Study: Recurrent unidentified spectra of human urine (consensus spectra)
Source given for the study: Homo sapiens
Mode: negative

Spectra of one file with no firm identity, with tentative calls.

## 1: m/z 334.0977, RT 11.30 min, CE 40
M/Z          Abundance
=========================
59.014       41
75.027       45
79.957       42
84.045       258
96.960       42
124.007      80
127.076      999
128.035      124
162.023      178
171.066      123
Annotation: Best ion formula, uncertain: C13H20NO7S-.
Peak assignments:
59.014 = C2H3O2-
75.027 = C3H7S-
84.045 = C4H6NO-
96.960 = HO4S-
124.007 = C2H6NO3S-
127.076 = C7H11O2-
128.035 = C5H6NO3-
162.023 = C5H8NO3S-
171.066 = C8H11O4-
Ranked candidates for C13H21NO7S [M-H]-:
0.08 CCC(C(=O)O)C(CCC(=O)O)SCC(NC(C)=O)C(=O)O (in silico)
0.04 JBIR-69, COC(=O)C(O)C(C(=O)SCC(NC(C)=O)C(=O)O)C(C)C
0.88 not listed

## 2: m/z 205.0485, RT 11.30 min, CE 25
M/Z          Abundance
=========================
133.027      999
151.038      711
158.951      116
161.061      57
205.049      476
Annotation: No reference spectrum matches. Formula: undetermined.

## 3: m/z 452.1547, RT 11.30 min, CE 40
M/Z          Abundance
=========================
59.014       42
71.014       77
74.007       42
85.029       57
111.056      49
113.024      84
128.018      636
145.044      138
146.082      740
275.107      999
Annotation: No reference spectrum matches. Tentative formulas, best first: C17H30N3O7S2- (score 0.10, explains 98%). Low-mass fragments fit 146.082 C6H12NO3-, 113.024 C5H5O3-, 85.029 C4H5O2-, 71.014 C3H3O2-.

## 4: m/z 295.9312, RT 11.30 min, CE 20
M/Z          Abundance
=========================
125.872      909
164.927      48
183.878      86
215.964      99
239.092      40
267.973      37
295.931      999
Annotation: Likely inorganic or metal-containing ion. This scan alone may not settle the call.

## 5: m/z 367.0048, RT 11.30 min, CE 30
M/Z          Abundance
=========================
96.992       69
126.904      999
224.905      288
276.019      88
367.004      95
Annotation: Likely inorganic or metal-containing ion. This scan alone may not settle the call.

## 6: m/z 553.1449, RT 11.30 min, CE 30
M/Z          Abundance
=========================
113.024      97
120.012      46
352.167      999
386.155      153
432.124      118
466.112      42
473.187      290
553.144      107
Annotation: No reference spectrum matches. Formula: undetermined. Precursor loses SO3 to 473.187. Low-mass fragments fit 113.024 C5H5O3-.

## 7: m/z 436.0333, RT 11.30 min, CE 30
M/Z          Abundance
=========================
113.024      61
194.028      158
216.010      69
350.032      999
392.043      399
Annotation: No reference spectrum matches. Tentative formulas, best first: C18H14NO10S- (score 0.32, explains 98%); C11H19NO13PS- (score 0.25, explains 98%). Precursor loses CO2 to 392.043, C3H2O3 to 350.032. Low-mass fragments fit 113.024 C5H5O3-.

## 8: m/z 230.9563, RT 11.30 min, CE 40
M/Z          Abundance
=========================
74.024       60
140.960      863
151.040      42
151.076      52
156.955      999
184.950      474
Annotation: Likely inorganic or metal-containing ion.
